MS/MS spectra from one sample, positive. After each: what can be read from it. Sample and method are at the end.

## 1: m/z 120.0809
77.0400,168 91.0548,310 [C7H7+ loss of CH3N] 95.0506,244 102.0455,102 103.0296,49 103.0549,999 [C8H7+ loss of NH3] 104.0555,132 105.0448,449 118.0645,63 120.0812,64 [C8H10N+ precursor]
-> Ion formula C8H10N+; adduct and structure open. A better scan would help confirm this. It comes off at 0.6 min.

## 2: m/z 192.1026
106.0659,91 [C7H8N+ loss of C4H6O2] 107.0466,50 107.0740,84 [C7H9N+•] 108.0814,159 [C7H10N+ loss of C4H4O2] 134.0590,256 135.0408,61 149.0851,175 150.0909,478 [C9H12NO+ loss of C2H2O] 181.0716,58 192.1025,999 [C11H14NO2+ precursor]
-> Ion formula C11H14NO2+; adduct and structure open. A better scan would help confirm this. It comes off at 2.7 min.

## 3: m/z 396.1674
150.0910,102 [C9H12NO+] 161.0606,147 [C10H9O2+] 175.0762,115 [C11H11O2+] 178.0861,297 [C10H12NO2+] 217.0720,452 [C10H9N4O2+] 219.0879,459 [C10H11N4O2+] 311.1149,103 [C16H15N4O3+ loss of C4H7NO] 353.1241,447 [C18H17N4O4+ loss of C2H5N] 354.1258,89 396.1668,999 [C20H22N5O4+ precursor]
-> Ion C20H22N5O4+, likely [M+H]+ of C20H21N5O4; structure open. It comes off at 3.5 min.

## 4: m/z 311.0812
92.0502,199 [C6H6N+] 108.0446,373 [C6H6NO+] 154.0611,114 [C6H8N3O2+] 155.0684,67 156.0114,385 [C6H6NO2S+] 156.0768,999 [C6H10N3O2+] 173.0584,78 218.0230,79 [C6H8N3O4S+ loss of C6H7N] 245.1031,107 [C12H13N4O2+ loss of H2O2S] 311.0811,166 [C12H15N4O4S+ precursor]
-> [M+H]+ of C12H14N4O4S, probably Sulfadimethoxine, COc1cc(NS(=O)(=O)c2ccc(N)cc2)nc(OC)n1. It comes off at 4.4 min.
Chance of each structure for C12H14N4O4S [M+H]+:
  Sulfadimethoxine, COc1cc(NS(=O)(=O)c2ccc(N)cc2)nc(OC)n1 0.79
  sulphamoprine, COc1cc(OC)nc(NS(=O)(=O)c2ccc(N)cc2)n1 0.09
  Sulfadoxine, COc1ncnc(NS(=O)(=O)c2ccc(N)cc2)c1OC 0.05
  something else 0.07

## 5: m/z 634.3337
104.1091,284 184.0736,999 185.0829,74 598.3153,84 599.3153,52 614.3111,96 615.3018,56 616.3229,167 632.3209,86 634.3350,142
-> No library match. Ranked ion formulas (unconfirmed): C38H46F2NO5+, score 0.84; C32H48N3O10+, score 0.16. If C38H46F2NO5+: fragments: 616.3229 C38H44F2NO4+, 598.3153 C38H42F2NO3+, 185.0829 C6H14FO5+. Neutral losses: H2O to 616.3229. It comes off at 4.4 min.

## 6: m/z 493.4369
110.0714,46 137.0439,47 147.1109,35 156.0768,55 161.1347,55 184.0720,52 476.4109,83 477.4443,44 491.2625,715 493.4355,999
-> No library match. Formula: undetermined. Neutral losses: NH3 to 476.4109. Small ions: 156.0768 C6H10N3O2+, 110.0714 C5H8N3+. It comes off at 4.5 min.

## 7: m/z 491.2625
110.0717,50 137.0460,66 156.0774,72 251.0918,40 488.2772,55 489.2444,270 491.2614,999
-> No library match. Formula: undetermined. Small ions: 156.0774 C6H10N3O2+, 137.0460 C5H5N4O+, 110.0717 C5H8N3+. Possible markers: 110.0717 (histidine immonium). It comes off at 4.6 min.

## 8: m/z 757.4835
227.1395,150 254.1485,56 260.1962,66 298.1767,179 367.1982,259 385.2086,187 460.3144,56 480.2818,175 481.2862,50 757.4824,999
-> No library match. Formula: undetermined. It comes off at 4.6 min.

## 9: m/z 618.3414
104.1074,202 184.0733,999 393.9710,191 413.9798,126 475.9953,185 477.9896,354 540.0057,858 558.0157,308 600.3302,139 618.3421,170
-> Likely the lipid PC 22:4;O2 (C30H52NO10P, [M+H]+). Some main peaks are unassigned, so the spectrum may be mixed. It comes off at 4.8 min.

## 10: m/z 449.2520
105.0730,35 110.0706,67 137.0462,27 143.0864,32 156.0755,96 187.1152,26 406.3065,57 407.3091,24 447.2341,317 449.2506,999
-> Tentative composition C23H38NaO7+. A better scan would help confirm this. It comes off at 5.0 min.

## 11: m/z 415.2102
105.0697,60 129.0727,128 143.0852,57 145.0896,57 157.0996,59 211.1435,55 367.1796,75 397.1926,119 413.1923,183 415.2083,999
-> Tentative composition C22H32NaO6+. It comes off at 5.0 min.

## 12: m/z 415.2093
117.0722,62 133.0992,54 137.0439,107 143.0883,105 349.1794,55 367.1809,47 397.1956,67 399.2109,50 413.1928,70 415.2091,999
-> Tentative composition C22H32NaO6+. It comes off at 5.0 min.

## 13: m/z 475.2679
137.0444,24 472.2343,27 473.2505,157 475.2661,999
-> Tentative composition C25H40NaO7+. It comes off at 5.1 min.

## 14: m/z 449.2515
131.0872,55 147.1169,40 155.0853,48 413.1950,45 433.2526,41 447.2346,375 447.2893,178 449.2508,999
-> Tentative composition C23H38NaO7+. A better scan would help confirm this. It comes off at 5.1 min.

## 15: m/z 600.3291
86.0966,48 [C5H12N+] 104.1075,262 [C5H14NO+] 137.0460,36 184.0729,999 258.1124,39 474.2146,32 564.3083,321 [C30H47NO7P+ loss of 2 H2O] 565.3120,147 582.3268,77 598.3181,59
-> Likely the lipid PC 22:5;O (C30H50NO9P, [M+H]+). It comes off at 5.2 min.

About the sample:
Source given for the study: food metagenome
Instrument: maXis
Sample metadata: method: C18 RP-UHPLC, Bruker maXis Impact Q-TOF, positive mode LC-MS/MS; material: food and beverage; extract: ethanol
Study: Global Foodomics dataset 3500
